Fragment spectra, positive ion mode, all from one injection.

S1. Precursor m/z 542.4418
97.1014 (5) [C7H13+]; 125.0963 (5) [C8H13O+]; 184.0735 (7); 215.1281 (88) [C11H19O4+]; 283.2635 (100) [C18H35O2+]; 542.4419 (44) [C31H60NO6+ (precursor)]
Result: Best ion formula, uncertain: C31H60NO6+. The call may need more than this one scan. Eluted at 10.3 min.

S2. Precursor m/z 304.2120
81.0701 (9) [C6H9+]; 95.0857 (13) [C7H11+]; 149.1329 (9) [C11H17+]; 173.1327 (54) [C13H17+]; 191.1432 (52) [C13H19O+]; 209.1539 (25) [C13H21O2+ loss of C2H9NO3]; 219.1380 (9) [C14H19O2+ loss of CH11NO3]; 223.1695 (44) [C14H23O2+ loss of CH7NO3]; 237.1490 (17) [C14H21O3+ loss of CH9NO2]; 241.2358 (42); 242.2389 (47); 243.2419 (100); 262.1523 (10); 269.1756 (15) [C15H25O4+ loss of H2O + NH3]
Result: Ion C15H30NO5+, likely [M+NH4]+ of C15H26O5; structure open. A better scan would help confirm this. Eluted at 8.1 min.

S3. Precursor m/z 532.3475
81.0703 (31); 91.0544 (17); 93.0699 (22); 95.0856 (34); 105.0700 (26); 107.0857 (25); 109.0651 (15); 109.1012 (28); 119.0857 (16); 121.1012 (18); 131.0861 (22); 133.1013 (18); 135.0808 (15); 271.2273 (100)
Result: Small ions: 135.0808 C9H11O+, 133.1013 C10H13+, 131.0861 C10H11+, 121.1012 C9H13+, 119.0857 C9H11+, 109.1012 C8H13+, 109.0651 C7H9O+, 107.0857 C8H11+, 105.0700 C8H9+, 95.0856 C7H11+, 93.0699 C7H9+, 91.0544 C7H7+, 81.0703 C6H9+. Often a marker: 91.0544 (benzyl or tropylium); isomers are possible. Ranked ion formulas (unconfirmed): C27H50NO9+, score 0.49. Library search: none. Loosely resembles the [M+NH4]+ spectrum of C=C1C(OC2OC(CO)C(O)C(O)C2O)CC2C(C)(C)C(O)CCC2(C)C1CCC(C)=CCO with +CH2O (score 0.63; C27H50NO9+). Eluted at 9.4 min.

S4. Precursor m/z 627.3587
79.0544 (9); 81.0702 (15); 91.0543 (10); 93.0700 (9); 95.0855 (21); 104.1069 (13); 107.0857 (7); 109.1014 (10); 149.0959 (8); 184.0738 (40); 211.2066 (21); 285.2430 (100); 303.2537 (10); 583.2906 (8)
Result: Neutral losses: C12H20O10 to 303.2537. Small ions: 149.0959 C10H13O+, 109.1014 C8H13+, 107.0857 C8H11+, 104.1069 C5H14NO+, 95.0855 C7H11+, 93.0700 C7H9+, 91.0543 C7H7+, 81.0702 C6H9+, 79.0544 C6H7+. No formula scored well. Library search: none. Eluted at 9.3 min.

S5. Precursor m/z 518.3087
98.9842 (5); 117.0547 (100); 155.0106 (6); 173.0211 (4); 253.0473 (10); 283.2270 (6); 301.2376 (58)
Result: Small ions: 117.0547 C5H9O3+. Ranked ion formulas (unconfirmed): C27H45NNaO7+, score 0.21. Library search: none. Eluted at 9.1 min.

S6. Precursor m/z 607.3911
251.0463 (6) [C12H12O4P+]; 327.0784 (77) [C18H16O4P+]; 397.1569 (46) [C23H26O4P+]; 467.2354 (57) [C28H36O4P+]; 537.3131 (100) [C33H46O4P+ loss of C5H10]; 607.3906 (11) [C38H56O4P+ (precursor)]
Result: Ion C38H56O4P+, likely [M+H]+ of C38H55O4P; structure open. Likely class: Organic phosphoric acids and derivatives. Eluted at 12.5 min.
Ranked candidates for C38H55O4P [M+H]+: CCC(C)(C)c1ccc(OP(=O)(Oc2ccccc2)Oc2ccc(C(C)(C)CC)cc2C(C)(C)CC)c(C(C)(C)CC)c1 (in silico) 0.10 | CCC(C)(C)c1ccc(OP(=O)(Oc2ccc(C(C)(C)CC)cc2)Oc2ccc(C(C)(C)CC)cc2C(C)(C)CC)cc1 (in silico) 0.06 | something else 0.84

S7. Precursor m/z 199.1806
79.0545 (19) [C6H7+]; 93.0699 (24) [C7H9+]; 100.0759 (65) [C5H10NO+ loss of C6H13N]; 107.0856 (24) [C8H11+ loss of C3H12N2O]; 121.1012 (28) [C9H13+ loss of C2H10N2O]; 135.1169 (18) [C10H15+ loss of CH8N2O]; 139.0755 (20); 141.1387 (78) [C8H17N2+ loss of C3H6O]; 143.0856 (20); 157.1018 (29); 170.1781 (100); 171.1162 (15); 181.1225 (16); 199.1805 (83) [C11H23N2O+ (precursor)]
Result: Best ion formula, uncertain: C11H23N2O+. Eluted at 7.5 min.

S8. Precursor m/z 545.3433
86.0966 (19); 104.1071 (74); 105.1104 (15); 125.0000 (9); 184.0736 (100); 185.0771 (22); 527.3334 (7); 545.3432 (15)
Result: Ion C28H51NO7P+, likely [M+H]+ of C28H50NO7P; structure open. Likely class: Glycerophospholipids. What was isolated is the M+1 isotope of that ion. Eluted at 9.8 min.

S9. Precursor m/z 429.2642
95.0492 (14) [C6H7O+]; 123.0806 (28) [C8H11O+]; 125.0599 (34) [C7H9O2+]; 145.1014 (41) [C11H13+]; 151.0757 (23) [C9H11O2+]; 163.1119 (95) [C11H15O+]; 167.0706 (13) [C9H11O3+]; 173.0965 (14) [C12H13O+]; 181.1225 (69) [C11H17O2+]; 189.1276 (14) [C13H17O+]; 205.1227 (100) [C13H17O2+]; 207.1383 (17) [C13H19O2+]; 223.1328 (13) [C13H19O3+]; 225.1487 (59) [C13H21O3+]
Result: Best ion formula, uncertain: C26H37O5+. Eluted at 8.0 min.

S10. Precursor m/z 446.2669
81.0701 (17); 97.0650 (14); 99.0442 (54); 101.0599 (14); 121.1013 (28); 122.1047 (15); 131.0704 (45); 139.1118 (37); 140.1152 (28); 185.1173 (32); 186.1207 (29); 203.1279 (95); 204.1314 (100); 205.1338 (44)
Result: Small ions: 139.1118 C9H15O+, 131.0704 C6H11O3+, 121.1013 C9H13+, 101.0599 C5H9O2+, 99.0442 C5H7O2+, 97.0650 C6H9O+, 81.0701 C6H9+. No formula scored well. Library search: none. Eluted at 10.4 min.

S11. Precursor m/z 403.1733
79.0543 (17) [C6H7+]; 93.0700 (21) [C7H9+]; 95.0493 (21) [C6H7O+]; 107.0856 (21) [C8H11+]; 109.1014 (19) [C8H13+]; 119.0856 (20) [C9H11+]; 131.0855 (28) [C10H11+]; 133.1014 (17) [C10H13+]; 145.1011 (17) [C11H13+]; 151.0754 (16) [C9H11O2+]; 285.1103 (60) [C15H18NaO4+]; 299.1633 (16); 385.2019 (18); 403.1708 (100) [C20H28NaO7+ (precursor)]
Result: Best ion formula, uncertain: C20H28NaO7+. Another ion of the same compound would help confirm this. Eluted at 8.4 min.

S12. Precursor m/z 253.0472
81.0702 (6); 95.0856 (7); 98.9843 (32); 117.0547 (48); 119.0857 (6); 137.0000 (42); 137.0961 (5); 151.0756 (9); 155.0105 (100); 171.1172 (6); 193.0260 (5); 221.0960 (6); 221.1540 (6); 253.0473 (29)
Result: Small ions: 117.0547 C5H9O3+, 95.0856 C7H11+, 81.0702 C6H9+. Ranked ion formulas (unconfirmed): C8H14O7P+, score 0.44; C13H10NaO4+, score 0.11. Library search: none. Eluted at 10.2 min.

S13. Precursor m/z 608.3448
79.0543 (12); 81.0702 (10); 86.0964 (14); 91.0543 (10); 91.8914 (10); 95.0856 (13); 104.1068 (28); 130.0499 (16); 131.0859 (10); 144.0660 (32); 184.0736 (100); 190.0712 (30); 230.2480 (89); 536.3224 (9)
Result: Small ions: 144.0660 C6H10NO3+, 131.0859 C10H11+, 130.0499 C5H8NO3+, 104.1068 C5H14NO+, 95.0856 C7H11+, 91.0543 C7H7+, 86.0964 C5H12N+, 81.0702 C6H9+, 79.0543 C6H7+. Often a marker: 104.1068 (choline); isomers are possible. Ranked ion formulas (unconfirmed): C32H50NO10+, score 0.48. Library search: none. Eluted at 8.8 min.

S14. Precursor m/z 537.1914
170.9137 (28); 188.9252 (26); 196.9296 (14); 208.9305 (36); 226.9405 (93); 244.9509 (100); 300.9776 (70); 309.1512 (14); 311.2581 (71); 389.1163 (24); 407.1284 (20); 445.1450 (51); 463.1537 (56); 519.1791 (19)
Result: No formula scored well. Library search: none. Eluted at 13.0 min.

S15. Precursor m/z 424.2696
79.0547 (32) [C6H7+]; 81.0700 (43) [C6H9+]; 91.0544 (54) [C7H7+]; 93.0701 (100) [C7H9+]; 95.0856 (47) [C7H11+]; 105.0700 (40) [C8H9+]; 107.0857 (26) [C8H11+]; 117.0702 (24) [C9H9+]; 117.0911 (43) [C6H13O2+]; 119.0857 (34) [C9H11+]; 131.0855 (29) [C10H11+]; 143.0859 (27) [C11H11+]; 169.1012 (33) [C13H13+]; 251.0418 (76)
Result: Best ion formula, uncertain: C23H38NO6+. Eluted at 10.2 min.

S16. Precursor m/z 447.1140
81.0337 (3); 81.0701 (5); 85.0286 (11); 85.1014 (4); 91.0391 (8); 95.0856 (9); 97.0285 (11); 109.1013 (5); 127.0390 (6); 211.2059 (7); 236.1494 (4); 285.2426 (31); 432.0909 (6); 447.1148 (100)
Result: Small ions: 127.0390 C6H7O3+, 109.1013 C8H13+, 97.0285 C5H5O2+, 95.0856 C7H11+, 91.0391 C3H7O3+, 85.1014 C6H13+, 85.0286 C4H5O2+, 81.0701 C6H9+, 81.0337 C5H5O+. No formula scored well. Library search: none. Eluted at 9.8 min.

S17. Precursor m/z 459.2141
91.0543 (17) [C7H7+]; 95.0857 (14) [C7H11+]; 98.9842 (12) [H4O4P+]; 105.0698 (18) [C8H9+]; 119.0855 (13) [C9H11+]; 131.0856 (14) [C10H11+]; 133.1011 (20) [C10H13+]; 147.1169 (16) [C11H15+]; 155.0109 (20) [C3H8O5P+]; 159.1172 (13) [C12H15+]; 171.1169 (11) [C13H15+]; 213.1635 (18) [C16H21+]; 230.2484 (100); 305.2117 (13) [C19H29O3+]
Result: Best ion formula, uncertain: C22H36O8P+. Eluted at 9.0 min.

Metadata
Source given for the study: Ocean Environmental Samples
Mass spectrometer: Q Exactive
Study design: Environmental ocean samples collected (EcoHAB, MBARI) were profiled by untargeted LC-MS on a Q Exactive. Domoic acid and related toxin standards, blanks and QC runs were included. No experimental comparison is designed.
Method: Q Exactive
Data set: 220420 EcoHABMBARI0421 EnvMetabOrbi
